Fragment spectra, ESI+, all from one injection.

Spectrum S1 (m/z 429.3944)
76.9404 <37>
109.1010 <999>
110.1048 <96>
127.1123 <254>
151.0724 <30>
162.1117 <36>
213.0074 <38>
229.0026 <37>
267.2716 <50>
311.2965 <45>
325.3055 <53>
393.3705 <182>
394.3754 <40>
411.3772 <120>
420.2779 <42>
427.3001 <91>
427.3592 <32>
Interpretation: Ion formula C26H53O4+; adduct and structure open. A better scan would help confirm this. RT 504 s.
Peak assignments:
- 393.3705 C26H49O2+
- 127.1123 C8H15O+
- 109.1010 C8H13+

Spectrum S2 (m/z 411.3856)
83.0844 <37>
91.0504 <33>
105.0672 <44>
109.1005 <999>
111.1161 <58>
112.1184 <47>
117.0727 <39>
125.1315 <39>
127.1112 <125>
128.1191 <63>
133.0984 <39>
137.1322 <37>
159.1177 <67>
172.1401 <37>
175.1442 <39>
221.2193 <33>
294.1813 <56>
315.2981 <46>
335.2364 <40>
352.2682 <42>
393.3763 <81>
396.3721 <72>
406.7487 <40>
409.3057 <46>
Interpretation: Ion C26H51O3+, likely [M+H]+ of C26H50O3; structure open. A better scan would help confirm this. RT 504 s.
Ranked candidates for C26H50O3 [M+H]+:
- 4-(oxolan-2-yl)butan-2-yl octadecanoate, CCCCCCCCCCCCCCCCCC(=O)OC(C)CCC1CCCO1, p=0.13
- something else, p=0.87
Peak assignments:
- 127.1112 C8H15O+
- 111.1161 C8H15+
- 109.1005 C8H13+

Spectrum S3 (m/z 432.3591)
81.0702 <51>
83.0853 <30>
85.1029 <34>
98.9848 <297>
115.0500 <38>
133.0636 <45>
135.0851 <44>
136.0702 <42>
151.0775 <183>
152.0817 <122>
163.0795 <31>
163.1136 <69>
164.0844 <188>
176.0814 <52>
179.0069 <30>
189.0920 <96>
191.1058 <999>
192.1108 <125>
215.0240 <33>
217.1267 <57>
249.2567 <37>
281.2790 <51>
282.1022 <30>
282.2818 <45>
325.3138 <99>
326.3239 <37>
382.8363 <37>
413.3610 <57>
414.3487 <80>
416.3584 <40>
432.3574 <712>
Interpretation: Fragments with one fitting formula: 81.0702 C6H9+. Tentative formulas, best first: C26H46N3O2+ 0.41; C24H51NO3P+ 0.19. RT 506 s.

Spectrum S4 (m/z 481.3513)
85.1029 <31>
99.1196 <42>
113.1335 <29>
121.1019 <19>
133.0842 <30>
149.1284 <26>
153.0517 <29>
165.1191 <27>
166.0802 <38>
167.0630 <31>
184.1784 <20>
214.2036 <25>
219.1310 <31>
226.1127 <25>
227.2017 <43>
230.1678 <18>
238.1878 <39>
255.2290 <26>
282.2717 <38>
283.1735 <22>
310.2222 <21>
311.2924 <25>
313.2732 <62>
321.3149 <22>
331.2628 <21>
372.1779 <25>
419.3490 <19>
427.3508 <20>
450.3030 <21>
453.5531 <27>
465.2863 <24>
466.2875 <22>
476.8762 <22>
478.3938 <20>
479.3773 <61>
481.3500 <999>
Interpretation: Ion formula C26H50NaO6+; adduct and structure open. Another ion of the same compound would help confirm this. RT 506 s.

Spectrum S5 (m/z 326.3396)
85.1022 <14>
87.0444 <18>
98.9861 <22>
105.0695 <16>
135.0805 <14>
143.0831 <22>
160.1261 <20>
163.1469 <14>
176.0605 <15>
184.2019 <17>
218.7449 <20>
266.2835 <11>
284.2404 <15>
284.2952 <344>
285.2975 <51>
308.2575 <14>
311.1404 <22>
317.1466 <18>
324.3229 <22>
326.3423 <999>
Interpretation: Ion C21H44NO+, likely [M+H]+ of C21H43NO; structure open. A better scan would help confirm this. RT 506 s.
Ranked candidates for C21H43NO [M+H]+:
- N-propyloctadecanamide, CCCCCCCCCCCCCCCCCC(=O)NCCC, p=0.11
- something else, p=0.89
Peak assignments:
- 326.3423 C21H44NO+ precursor
- 284.2952 C18H38NO+
- 163.1469 C12H19+

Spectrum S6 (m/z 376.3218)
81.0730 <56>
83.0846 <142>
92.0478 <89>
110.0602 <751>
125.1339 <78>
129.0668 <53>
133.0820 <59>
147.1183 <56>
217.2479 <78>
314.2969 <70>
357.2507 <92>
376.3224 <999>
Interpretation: [M+H]+ of C24H41NO2; a weak lead is N-(4-Hydroxyphenyl)stearamide, CCCCCCCCCCCCCCCCCC(=O)Nc1ccc(O)cc1 or something close to it. RT 508 s.
Ranked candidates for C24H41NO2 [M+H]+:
- N-(4-Hydroxyphenyl)stearamide, CCCCCCCCCCCCCCCCCC(=O)Nc1ccc(O)cc1, p=0.57
- something else, p=0.43
Peak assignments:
- 376.3224 C24H42NO2+ precursor
- 110.0602 C6H8NO+
- 83.0846 C6H11+

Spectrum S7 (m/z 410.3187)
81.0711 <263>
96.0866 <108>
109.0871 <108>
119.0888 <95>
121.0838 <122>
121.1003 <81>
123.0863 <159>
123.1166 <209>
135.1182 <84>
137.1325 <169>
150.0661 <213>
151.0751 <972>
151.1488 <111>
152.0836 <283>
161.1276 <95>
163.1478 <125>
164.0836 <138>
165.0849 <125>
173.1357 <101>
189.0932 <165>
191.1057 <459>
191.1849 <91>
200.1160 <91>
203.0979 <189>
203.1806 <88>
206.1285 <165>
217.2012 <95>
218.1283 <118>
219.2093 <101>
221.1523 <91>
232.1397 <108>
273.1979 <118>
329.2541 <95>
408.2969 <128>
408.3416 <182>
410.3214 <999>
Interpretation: Fragments with one fitting formula: 163.1478 C12H19+, 137.1325 C10H17+, 123.1166 C9H15+, 121.1003 C9H13+. RT 509 s.

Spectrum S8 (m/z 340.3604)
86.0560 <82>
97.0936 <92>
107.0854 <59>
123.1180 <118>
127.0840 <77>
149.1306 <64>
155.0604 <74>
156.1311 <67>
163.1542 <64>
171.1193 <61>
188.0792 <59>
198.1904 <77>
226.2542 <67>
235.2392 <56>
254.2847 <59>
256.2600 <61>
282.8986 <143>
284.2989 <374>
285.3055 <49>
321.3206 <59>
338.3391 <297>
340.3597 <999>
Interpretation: Fragments with one fitting formula: 107.0854 C8H11+. RT 510 s.

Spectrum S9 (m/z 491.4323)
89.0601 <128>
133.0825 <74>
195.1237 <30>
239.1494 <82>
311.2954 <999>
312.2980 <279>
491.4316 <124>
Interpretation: Ion formula C28H59O6+; adduct and structure open. A better scan would help confirm this. Much of the strong signal is not assigned to this ion. RT 510 s.

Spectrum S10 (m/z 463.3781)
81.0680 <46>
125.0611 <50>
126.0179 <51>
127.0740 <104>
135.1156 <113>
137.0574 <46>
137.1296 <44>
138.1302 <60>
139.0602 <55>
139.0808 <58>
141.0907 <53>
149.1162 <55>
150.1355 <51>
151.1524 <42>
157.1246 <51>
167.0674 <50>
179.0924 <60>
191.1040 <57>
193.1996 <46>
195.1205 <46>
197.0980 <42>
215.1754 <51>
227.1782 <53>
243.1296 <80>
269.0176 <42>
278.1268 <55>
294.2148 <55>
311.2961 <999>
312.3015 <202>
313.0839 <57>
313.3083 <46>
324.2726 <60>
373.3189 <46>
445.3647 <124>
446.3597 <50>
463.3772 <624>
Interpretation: Ion formula probably C29H51O4+. RT 510 s.

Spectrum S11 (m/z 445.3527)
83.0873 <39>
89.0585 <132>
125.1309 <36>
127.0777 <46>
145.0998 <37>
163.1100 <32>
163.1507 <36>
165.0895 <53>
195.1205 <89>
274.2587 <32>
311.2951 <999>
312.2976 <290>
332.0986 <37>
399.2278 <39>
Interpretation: Ion formula probably C25H49O6+. A better scan would help confirm this. RT 510 s.
Peak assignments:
- 311.2951 C20H39O2+

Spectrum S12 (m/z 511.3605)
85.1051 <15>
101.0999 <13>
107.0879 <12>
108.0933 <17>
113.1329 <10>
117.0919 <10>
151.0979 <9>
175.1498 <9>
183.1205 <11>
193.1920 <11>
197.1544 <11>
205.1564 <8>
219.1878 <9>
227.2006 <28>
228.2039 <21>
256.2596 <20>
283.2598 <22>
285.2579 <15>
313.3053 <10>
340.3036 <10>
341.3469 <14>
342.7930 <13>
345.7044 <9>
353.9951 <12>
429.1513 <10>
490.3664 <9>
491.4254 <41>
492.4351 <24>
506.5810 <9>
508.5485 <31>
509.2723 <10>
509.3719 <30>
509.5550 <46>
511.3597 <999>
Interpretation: Ion formula probably C27H52NaO7+. Another ion of the same compound would help confirm this. RT 511 s.

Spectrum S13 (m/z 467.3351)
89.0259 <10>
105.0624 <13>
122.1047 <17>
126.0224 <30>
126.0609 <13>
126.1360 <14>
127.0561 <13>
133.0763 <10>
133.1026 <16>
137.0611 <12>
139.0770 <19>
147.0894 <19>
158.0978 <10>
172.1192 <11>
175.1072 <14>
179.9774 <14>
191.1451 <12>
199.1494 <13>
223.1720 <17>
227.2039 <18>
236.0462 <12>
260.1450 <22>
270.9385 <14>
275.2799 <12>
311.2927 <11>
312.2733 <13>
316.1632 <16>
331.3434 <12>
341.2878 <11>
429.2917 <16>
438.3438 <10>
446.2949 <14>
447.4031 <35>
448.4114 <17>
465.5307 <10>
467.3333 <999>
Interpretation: Ion formula probably C25H48NaO6+. Another ion of the same compound would help confirm this. RT 511 s.

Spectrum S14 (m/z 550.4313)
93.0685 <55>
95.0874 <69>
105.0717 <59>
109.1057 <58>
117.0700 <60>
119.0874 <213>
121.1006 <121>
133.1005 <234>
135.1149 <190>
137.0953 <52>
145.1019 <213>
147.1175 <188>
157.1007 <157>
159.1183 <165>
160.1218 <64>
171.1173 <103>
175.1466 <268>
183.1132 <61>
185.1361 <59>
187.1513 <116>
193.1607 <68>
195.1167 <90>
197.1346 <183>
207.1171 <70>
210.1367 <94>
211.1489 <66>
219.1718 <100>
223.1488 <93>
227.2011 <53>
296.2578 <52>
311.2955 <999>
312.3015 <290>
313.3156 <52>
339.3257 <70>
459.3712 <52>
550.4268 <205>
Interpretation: Fragments with one fitting formula: 171.1173 C13H15+, 157.1007 C12H13+, 147.1175 C11H15+, 133.1005 C10H13+, 121.1006 C9H13+, 117.0700 C9H9+. RT 512 s.

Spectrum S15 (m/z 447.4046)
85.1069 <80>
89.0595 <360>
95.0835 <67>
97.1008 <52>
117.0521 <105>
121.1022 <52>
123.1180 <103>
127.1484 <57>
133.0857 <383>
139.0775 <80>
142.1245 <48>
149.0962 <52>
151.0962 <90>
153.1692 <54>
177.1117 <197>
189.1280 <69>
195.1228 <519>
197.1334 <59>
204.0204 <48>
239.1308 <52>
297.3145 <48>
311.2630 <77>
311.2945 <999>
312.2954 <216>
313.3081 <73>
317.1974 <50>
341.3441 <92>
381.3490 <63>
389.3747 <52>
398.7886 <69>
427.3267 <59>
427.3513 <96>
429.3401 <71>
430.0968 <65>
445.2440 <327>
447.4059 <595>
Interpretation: Ion formula probably C26H55O5+. A better scan would help confirm this. RT 513 s.

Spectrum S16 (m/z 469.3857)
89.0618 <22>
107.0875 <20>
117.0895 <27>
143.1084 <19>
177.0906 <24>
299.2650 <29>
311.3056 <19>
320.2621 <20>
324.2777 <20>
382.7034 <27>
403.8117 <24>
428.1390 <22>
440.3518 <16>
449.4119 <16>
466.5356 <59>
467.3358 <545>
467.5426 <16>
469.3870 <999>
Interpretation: Ion formula probably C26H54NaO5+. Another ion of the same compound would help confirm this. RT 513 s.

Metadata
Organism: Homo sapiens
Mass spectrometer: maXis impact HD
Method: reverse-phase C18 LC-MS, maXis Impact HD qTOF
Extract: 90% ethanol-water
Material: stool (fecal swab)
Dataset: American Gut Phase 1 - Metabolomics
